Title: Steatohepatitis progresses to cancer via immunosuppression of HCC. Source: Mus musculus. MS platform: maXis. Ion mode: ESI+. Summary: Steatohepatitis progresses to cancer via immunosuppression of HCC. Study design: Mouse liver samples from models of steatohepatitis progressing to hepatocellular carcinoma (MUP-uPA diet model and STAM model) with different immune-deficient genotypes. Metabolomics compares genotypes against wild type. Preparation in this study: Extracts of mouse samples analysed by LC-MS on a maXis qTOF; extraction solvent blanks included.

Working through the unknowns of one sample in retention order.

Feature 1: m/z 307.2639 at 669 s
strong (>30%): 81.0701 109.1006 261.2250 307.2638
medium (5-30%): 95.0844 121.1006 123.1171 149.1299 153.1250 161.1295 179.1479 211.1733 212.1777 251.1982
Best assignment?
A weak lead: FA 18:3 ethyl ester, C20H34O2, [M+H]+.

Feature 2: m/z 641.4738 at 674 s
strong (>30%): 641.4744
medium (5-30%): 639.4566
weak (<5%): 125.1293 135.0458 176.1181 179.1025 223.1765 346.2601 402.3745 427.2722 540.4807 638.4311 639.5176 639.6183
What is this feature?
Best ion formula, uncertain: C38H66NaO6+. Another ion of the same compound would help confirm this.

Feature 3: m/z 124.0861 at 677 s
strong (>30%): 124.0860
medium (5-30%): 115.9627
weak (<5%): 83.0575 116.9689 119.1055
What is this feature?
Reads as inorganic or metal-containing ion. This scan alone may not settle the call. Confidence 0.72.

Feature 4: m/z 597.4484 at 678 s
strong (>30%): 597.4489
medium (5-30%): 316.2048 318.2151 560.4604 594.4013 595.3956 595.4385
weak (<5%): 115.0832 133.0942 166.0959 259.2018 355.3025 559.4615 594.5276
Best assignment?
Best ion formula, uncertain: C36H62NaO5+. Another ion of the same compound would help confirm this.

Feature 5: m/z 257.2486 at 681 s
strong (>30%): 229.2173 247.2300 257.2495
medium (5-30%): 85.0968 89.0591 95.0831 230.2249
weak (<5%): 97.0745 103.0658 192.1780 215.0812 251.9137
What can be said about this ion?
Composition C16H33O2+; not identified further. This scan alone may not settle the call.

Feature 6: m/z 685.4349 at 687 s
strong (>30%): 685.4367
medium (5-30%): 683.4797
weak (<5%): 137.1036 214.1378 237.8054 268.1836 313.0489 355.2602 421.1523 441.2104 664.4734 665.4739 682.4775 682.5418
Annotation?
Best ion formula, uncertain: C42H63NaO4P+. Another ion of the same compound would help confirm this.

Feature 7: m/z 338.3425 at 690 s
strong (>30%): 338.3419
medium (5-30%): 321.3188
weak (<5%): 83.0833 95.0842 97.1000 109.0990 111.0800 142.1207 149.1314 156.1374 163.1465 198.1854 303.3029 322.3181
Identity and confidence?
Composition C22H44NO+; not identified further.

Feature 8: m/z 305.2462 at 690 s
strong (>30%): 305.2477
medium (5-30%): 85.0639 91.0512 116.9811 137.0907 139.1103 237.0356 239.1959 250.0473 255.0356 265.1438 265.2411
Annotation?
Best ion formula, uncertain: C20H33O2+. This scan alone may not settle the call.

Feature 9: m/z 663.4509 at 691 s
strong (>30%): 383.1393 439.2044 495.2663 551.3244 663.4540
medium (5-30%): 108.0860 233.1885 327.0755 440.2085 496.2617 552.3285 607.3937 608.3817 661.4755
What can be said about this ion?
Tentatively Tris(2,4-di-tert-butylphenyl)phosphate, CC(C)(C)c1ccc(OP(=O)(Oc2ccc(C(C)(C)C)cc2C(C)(C)C)Oc2ccc(C(C)(C)C)cc2C(C)(C)C)c(C(C)(C)C)c1 (C42H63O4P, [M+H]+). This scan alone may not settle the call. Confidence 0.56.
Fragment ions: 233.1885: C16H25O+; 327.0755: C18H16O4P+; 383.1393: C22H24O4P+; 495.2663: C30H40O4P+ (loss of C12H24); 551.3244: C34H48O4P+ (loss of C8H16); 663.4540: C42H64O4P+ (precursor)
Ranked candidates for C42H63O4P [M+H]+: 0.56 Tris(2,4-di-tert-butylphenyl)phosphate, CC(C)(C)c1ccc(OP(=O)(Oc2ccc(C(C)(C)C)cc2C(C)(C)C)Oc2ccc(C(C)(C)C)cc2C(C)(C)C)c(C(C)(C)C)c1; 0.04 tris(2,6-ditert-butylphenyl) phosphate, CC(C)(C)c1cccc(C(C)(C)C)c1OP(=O)(Oc1c(C(C)(C)C)cccc1C(C)(C)C)Oc1c(C(C)(C)C)cccc1C(C)(C)C; 0.04 tris(2,5-ditert-butylphenyl) phosphate, CC(C)(C)c1ccc(C(C)(C)C)c(OP(=O)(Oc2cc(C(C)(C)C)ccc2C(C)(C)C)Oc2cc(C(C)(C)C)ccc2C(C)(C)C)c1; 0.36 not listed

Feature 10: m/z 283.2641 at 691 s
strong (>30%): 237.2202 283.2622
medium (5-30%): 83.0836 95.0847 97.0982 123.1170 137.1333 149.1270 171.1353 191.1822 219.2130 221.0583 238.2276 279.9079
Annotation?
Probably FA 16:1 ethyl ester, C18H34O2, as [M+H]+. Confidence 0.75.
Fragment ions: 95.0847: C7H11+ (loss of C11H24O2); 123.1170: C9H15+ (loss of C9H20O2); 237.2202: C16H29O+ (loss of C2H6O); 283.2622: C18H35O2+ (precursor)

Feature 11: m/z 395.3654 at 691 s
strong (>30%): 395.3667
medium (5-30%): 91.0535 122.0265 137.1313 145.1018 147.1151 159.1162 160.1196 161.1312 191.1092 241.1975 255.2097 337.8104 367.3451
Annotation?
Best ion formula, uncertain: C29H47+. This scan alone may not settle the call.

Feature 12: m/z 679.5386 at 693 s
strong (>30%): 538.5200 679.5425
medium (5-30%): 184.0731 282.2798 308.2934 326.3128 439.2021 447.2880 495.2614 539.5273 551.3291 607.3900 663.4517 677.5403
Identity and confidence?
Best ion formula, uncertain: C36H76N2O7P+. Confidence 0.75.
Fragment ions: 184.0731: C5H15NO4P+; 308.2934: C20H38NO+; 538.5200: C34H68NO3+ (loss of C2H8NO4P)

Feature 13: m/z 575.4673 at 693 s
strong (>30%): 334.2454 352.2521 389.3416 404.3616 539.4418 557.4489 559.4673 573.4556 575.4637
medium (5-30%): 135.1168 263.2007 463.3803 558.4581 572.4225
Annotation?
Best ion formula, uncertain: C36H63O5+.

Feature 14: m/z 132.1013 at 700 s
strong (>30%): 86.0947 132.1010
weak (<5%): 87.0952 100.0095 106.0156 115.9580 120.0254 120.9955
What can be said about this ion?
Best ion formula, uncertain: C6H14NO2+. This scan alone may not settle the call.

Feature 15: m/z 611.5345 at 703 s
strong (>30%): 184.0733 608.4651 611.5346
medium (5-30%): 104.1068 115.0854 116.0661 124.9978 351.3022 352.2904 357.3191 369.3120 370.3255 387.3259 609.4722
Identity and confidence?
Small ions: 115.0854 C5H11N2O+, 104.1068 C5H14NO+.
